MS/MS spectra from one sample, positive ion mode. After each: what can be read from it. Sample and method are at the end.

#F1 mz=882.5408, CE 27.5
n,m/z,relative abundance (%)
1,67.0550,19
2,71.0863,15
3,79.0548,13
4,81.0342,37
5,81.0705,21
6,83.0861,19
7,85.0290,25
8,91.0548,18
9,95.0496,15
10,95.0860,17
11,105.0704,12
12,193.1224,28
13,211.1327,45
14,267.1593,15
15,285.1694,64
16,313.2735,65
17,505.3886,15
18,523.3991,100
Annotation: Ion C43H80NO17+, likely [M+NH4]+ of C43H76O17; structure open. (p = 0.81).
Annotated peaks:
m/z 523.3991 C31H55O6+
m/z 505.3886 C31H53O5+
m/z 313.2735 C19H37O3+
m/z 285.1694 C15H25O5+
m/z 267.1593 C15H23O4+
m/z 211.1327 C12H19O3+
m/z 193.1224 C12H17O2+
m/z 105.0704 C8H9+
m/z 95.0860 C7H11+
m/z 95.0496 C6H7O+
m/z 91.0548 C7H7+
m/z 85.0290 C4H5O2+
m/z 83.0861 C6H11+
m/z 81.0705 C6H9+
m/z 81.0342 C5H5O+
m/z 79.0548 C6H7+
m/z 71.0863 C5H11+
m/z 67.0550 C5H7+

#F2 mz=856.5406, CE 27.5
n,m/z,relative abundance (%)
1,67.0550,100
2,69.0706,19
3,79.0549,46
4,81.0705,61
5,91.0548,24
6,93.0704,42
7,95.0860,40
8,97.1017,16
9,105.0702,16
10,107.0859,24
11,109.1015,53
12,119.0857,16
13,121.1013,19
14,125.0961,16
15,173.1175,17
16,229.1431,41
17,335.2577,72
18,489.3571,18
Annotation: Fragments with one fitting formula: 173.1175 C9H17O3+, 125.0961 C8H13O+, 121.1013 C9H13+, 119.0857 C9H11+, 109.1015 C8H13+, 107.0859 C8H11+, 105.0702 C8H9+, 97.1017 C7H13+, 95.0860 C7H11+, 93.0704 C7H9+, 91.0548 C7H7+.

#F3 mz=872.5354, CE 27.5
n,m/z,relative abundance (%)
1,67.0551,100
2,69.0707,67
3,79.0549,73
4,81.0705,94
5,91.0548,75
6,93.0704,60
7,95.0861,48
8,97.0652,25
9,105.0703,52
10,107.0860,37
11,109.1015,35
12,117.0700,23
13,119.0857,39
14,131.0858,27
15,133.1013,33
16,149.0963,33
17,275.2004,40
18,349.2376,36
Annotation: Fragments with one fitting formula: 149.0963 C10H13O+, 133.1013 C10H13+, 131.0858 C10H11+, 119.0857 C9H11+, 117.0700 C9H9+, 109.1015 C8H13+, 107.0860 C8H11+, 105.0703 C8H9+, 97.0652 C6H9O+, 95.0861 C7H11+, 93.0704 C7H9+, 91.0548 C7H7+.

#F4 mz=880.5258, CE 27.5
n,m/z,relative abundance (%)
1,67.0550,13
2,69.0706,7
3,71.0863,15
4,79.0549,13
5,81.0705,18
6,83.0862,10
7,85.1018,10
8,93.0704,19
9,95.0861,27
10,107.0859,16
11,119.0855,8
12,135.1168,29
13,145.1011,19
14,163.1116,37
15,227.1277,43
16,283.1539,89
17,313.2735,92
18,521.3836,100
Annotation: Ion C43H78NO17+, likely [M+NH4]+ of C43H74O17; structure open. (p = 0.77).
Annotated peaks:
m/z 521.3836 C31H53O6+
m/z 313.2735 C19H37O3+
m/z 283.1539 C15H23O5+
m/z 227.1277 C12H19O4+
m/z 163.1116 C11H15O+
m/z 145.1011 C11H13+
m/z 135.1168 C10H15+
m/z 119.0855 C9H11+
m/z 107.0859 C8H11+
m/z 95.0861 C7H11+
m/z 93.0704 C7H9+
m/z 85.1018 C6H13+
m/z 83.0862 C6H11+
m/z 81.0705 C6H9+
m/z 79.0549 C6H7+
m/z 71.0863 C5H11+
m/z 69.0706 C5H9+
m/z 67.0550 C5H7+

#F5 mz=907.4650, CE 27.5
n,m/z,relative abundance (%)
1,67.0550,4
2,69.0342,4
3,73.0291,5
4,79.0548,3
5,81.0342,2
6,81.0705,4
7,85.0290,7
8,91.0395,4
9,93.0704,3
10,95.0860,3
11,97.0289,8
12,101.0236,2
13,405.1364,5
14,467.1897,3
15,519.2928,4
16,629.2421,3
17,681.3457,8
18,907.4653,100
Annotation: Ion C45H72NaO17+, likely [M+Na]+ of C45H72O17; structure open. (p = 0.85).
Annotated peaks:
m/z 907.4653 precursor
m/z 681.3457 C33H54NaO13+
m/z 629.2421 C27H42NaO15+
m/z 519.2928 C27H44NaO8+
m/z 467.1897 C21H32NaO10+
m/z 405.1364 C15H26NaO11+
m/z 101.0236 C4H5O3+
m/z 97.0289 C5H5O2+
m/z 95.0860 C7H11+
m/z 93.0704 C7H9+
m/z 91.0395 C3H7O3+
m/z 85.0290 C4H5O2+
m/z 81.0705 C6H9+
m/z 81.0342 C5H5O+
m/z 79.0548 C6H7+
m/z 73.0291 C3H5O2+
m/z 69.0342 C4H5O+
m/z 67.0550 C5H7+

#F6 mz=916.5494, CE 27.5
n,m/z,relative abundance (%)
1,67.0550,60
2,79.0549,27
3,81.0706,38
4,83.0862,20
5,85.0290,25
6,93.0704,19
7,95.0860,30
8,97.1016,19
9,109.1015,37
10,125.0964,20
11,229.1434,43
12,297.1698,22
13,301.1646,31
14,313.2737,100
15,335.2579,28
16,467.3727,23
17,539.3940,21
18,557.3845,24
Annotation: Fragments with one fitting formula: 125.0964 C8H13O+, 109.1015 C8H13+, 97.1016 C7H13+, 95.0860 C7H11+, 93.0704 C7H9+.

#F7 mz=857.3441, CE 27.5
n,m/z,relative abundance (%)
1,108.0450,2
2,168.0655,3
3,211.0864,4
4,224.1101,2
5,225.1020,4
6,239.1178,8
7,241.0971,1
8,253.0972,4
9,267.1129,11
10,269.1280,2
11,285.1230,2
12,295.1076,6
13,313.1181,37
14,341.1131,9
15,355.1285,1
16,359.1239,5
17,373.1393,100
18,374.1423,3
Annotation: Best ion formula, uncertain: C41H53N4O16+. (p = 0.67).
Annotated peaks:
m/z 373.1393 C19H21N2O6+
m/z 359.1239 C18H19N2O6+
m/z 341.1131 C18H17N2O5+
m/z 313.1181 C17H17N2O4+
m/z 295.1076 C17H15N2O3+
m/z 267.1129 C16H15N2O2+
m/z 253.0972 C15H13N2O2+
m/z 239.1178 C15H15N2O+
m/z 225.1020 C14H13N2O+
m/z 211.0864 C13H11N2O+

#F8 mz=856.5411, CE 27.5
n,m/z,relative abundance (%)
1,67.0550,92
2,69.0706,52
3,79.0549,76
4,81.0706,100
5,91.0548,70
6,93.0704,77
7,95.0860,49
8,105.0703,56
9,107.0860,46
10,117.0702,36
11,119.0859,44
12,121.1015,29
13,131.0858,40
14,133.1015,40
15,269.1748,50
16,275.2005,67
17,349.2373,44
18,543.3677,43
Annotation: Fragments with one fitting formula: 133.1015 C10H13+, 131.0858 C10H11+, 121.1015 C9H13+, 119.0859 C9H11+, 117.0702 C9H9+, 107.0860 C8H11+, 105.0703 C8H9+, 95.0860 C7H11+, 93.0704 C7H9+, 91.0548 C7H7+.

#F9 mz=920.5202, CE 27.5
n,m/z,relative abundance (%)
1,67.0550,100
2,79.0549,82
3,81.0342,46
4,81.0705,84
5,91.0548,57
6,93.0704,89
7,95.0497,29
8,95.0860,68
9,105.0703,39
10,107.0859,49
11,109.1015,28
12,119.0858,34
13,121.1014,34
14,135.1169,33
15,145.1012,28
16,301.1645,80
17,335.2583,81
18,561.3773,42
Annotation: Best ion formula, uncertain: C45H78NO18+. (p = 0.63).
Annotated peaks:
m/z 335.2583 C21H35O3+
m/z 301.1645 C15H25O6+
m/z 145.1012 C11H13+
m/z 135.1169 C10H15+
m/z 121.1014 C9H13+
m/z 119.0858 C9H11+
m/z 109.1015 C8H13+
m/z 107.0859 C8H11+
m/z 105.0703 C8H9+
m/z 95.0860 C7H11+
m/z 95.0497 C6H7O+
m/z 93.0704 C7H9+
m/z 91.0548 C7H7+
m/z 81.0705 C6H9+
m/z 81.0342 C5H5O+
m/z 79.0549 C6H7+
m/z 67.0550 C5H7+

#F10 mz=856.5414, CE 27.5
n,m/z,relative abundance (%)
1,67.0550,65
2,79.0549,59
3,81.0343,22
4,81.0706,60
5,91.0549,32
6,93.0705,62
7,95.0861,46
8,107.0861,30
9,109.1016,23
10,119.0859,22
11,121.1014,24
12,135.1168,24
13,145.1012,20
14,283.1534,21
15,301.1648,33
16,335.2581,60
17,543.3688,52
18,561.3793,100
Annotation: Fragments with one fitting formula: 145.1012 C11H13+, 135.1168 C10H15+, 121.1014 C9H13+, 119.0859 C9H11+, 109.1016 C8H13+, 107.0861 C8H11+, 95.0861 C7H11+, 93.0705 C7H9+.

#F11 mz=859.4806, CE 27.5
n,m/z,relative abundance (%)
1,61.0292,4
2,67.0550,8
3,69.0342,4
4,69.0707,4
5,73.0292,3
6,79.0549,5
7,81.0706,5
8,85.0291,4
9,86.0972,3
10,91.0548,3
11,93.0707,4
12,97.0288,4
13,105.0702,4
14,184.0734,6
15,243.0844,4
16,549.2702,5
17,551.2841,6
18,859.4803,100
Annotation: Fragments with one fitting formula: 105.0702 C8H9+, 97.0288 C5H5O2+, 91.0548 C7H7+.

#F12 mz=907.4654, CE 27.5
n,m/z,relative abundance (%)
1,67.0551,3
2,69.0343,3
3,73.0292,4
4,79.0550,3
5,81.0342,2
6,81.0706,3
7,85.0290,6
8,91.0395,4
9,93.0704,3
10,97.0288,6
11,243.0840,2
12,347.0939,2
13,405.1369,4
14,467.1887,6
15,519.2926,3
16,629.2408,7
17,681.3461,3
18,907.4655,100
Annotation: Ion C45H72NaO17+, likely [M+Na]+ of C45H72O17; structure open. (p = 0.85).
Annotated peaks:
m/z 907.4655 precursor
m/z 681.3461 C33H54NaO13+
m/z 629.2408 C27H42NaO15+
m/z 519.2926 C27H44NaO8+
m/z 467.1887 C21H32NaO10+
m/z 405.1369 C15H26NaO11+
m/z 243.0840 C9H16NaO6+
m/z 97.0288 C5H5O2+
m/z 93.0704 C7H9+
m/z 91.0395 C3H7O3+
m/z 85.0290 C4H5O2+
m/z 81.0706 C6H9+
m/z 81.0342 C5H5O+
m/z 79.0550 C6H7+
m/z 73.0292 C3H5O2+
m/z 69.0343 C4H5O+
m/z 67.0551 C5H7+

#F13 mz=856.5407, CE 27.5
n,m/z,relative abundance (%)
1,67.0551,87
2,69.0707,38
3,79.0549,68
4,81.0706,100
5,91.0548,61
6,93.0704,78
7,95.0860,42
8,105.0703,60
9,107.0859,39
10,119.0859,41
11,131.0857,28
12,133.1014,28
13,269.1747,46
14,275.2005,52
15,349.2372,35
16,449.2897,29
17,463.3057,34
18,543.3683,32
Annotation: Fragments with one fitting formula: 133.1014 C10H13+, 131.0857 C10H11+, 119.0859 C9H11+, 107.0859 C8H11+, 105.0703 C8H9+, 95.0860 C7H11+, 93.0704 C7H9+, 91.0548 C7H7+.

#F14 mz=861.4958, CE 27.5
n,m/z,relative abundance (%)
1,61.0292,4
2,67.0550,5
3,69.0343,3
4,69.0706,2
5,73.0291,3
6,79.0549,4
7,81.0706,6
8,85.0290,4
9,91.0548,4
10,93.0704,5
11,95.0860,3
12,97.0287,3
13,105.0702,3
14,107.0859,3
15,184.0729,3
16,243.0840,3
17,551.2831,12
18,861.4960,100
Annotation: Fragments with one fitting formula: 107.0859 C8H11+, 105.0702 C8H9+, 97.0287 C5H5O2+, 95.0860 C7H11+, 93.0704 C7H9+, 91.0548 C7H7+, 85.0290 C4H5O2+.

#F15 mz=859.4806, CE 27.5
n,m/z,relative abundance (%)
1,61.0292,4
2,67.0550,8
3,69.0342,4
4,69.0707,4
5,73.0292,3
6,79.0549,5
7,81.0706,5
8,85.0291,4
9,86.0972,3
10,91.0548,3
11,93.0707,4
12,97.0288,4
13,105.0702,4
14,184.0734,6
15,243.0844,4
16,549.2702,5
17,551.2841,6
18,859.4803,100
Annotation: Fragments with one fitting formula: 105.0702 C8H9+, 97.0288 C5H5O2+, 91.0548 C7H7+.

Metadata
Study organism: Triadica sebifera
Mass spectrometer: Q Exactive
Data set: Reference metabolome of Triadica sebifera, several tissues, redundant spectra removed
